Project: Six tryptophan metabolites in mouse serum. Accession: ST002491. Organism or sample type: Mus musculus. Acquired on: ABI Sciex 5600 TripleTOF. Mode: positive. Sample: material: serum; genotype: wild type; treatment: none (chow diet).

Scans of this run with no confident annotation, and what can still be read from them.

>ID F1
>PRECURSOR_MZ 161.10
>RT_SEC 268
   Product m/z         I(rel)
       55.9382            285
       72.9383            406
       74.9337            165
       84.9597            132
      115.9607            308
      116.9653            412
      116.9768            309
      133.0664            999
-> Likely inorganic or metal-containing ion. A better scan would help confirm this.

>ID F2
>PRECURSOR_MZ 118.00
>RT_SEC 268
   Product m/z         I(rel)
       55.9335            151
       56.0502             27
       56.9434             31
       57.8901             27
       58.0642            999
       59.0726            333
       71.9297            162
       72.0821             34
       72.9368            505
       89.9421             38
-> Likely inorganic or metal-containing ion.

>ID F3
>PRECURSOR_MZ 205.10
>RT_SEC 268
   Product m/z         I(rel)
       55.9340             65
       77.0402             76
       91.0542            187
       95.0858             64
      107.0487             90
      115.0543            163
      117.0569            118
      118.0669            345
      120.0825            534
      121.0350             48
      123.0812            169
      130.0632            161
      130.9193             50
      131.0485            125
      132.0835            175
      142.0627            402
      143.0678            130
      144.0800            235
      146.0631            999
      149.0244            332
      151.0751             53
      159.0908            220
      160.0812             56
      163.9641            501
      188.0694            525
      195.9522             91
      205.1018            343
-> Likely inorganic or metal-containing ion. A better scan would help confirm this.

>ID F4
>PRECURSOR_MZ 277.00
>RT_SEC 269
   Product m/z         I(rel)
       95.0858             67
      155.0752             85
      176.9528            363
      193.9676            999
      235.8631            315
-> Likely inorganic or metal-containing ion. A better scan would help confirm this.

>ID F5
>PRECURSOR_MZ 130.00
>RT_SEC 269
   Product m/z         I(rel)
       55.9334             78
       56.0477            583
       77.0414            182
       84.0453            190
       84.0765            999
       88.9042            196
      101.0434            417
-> Likely inorganic or metal-containing ion. A better scan would help confirm this.

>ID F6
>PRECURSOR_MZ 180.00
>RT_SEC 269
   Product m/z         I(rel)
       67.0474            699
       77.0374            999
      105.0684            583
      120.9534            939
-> Likely inorganic or metal-containing ion. A better scan would help confirm this.

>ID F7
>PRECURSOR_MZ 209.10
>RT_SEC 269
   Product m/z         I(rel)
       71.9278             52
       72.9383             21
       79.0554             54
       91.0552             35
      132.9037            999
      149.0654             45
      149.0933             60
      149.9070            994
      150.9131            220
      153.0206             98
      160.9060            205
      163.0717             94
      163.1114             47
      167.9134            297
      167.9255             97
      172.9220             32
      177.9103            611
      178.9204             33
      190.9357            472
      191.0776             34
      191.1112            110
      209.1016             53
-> Likely inorganic or metal-containing ion.

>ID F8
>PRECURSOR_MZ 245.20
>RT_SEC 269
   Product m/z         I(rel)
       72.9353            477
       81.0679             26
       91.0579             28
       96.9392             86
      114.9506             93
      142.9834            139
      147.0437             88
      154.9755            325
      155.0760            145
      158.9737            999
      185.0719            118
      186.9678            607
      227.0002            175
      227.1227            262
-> Likely inorganic or metal-containing ion. A better scan would help confirm this.
